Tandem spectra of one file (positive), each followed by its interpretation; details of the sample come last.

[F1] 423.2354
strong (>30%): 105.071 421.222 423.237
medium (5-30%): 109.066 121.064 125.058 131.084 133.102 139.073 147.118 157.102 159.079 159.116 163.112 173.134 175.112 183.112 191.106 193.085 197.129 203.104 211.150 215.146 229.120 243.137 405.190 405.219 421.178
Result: Ion formula probably C21H36NaO7+. A better scan would help confirm this. Observed at 3.9 min.

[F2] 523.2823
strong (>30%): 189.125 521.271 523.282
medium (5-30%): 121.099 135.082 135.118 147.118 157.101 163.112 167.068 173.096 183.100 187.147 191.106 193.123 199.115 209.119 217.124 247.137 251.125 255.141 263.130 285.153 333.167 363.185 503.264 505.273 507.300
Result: Precursor loses H2O to 505.273. Fragments with one fitting formula: 163.112 C11H15O+, 157.101 C12H13+, 135.118 C10H15+. No formula scored well. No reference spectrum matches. Observed at 3.9 min.

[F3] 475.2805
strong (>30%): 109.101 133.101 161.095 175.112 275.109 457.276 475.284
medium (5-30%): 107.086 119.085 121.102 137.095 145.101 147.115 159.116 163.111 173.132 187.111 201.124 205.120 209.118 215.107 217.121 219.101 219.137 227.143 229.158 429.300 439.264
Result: Fragments with one fitting formula: 159.116 C12H15+, 145.101 C11H13+, 109.101 C8H13+. No formula scored well. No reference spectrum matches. Observed at 3.9 min.

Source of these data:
Source: Atta texana
Acquired on: maXis
Run details: extract: dichloromethane-methanol (2:1); material: fungus garden; setting: fungus garden layer C; method: C18 reversed phase LC, maXis Q-TOF, ESI positive
Data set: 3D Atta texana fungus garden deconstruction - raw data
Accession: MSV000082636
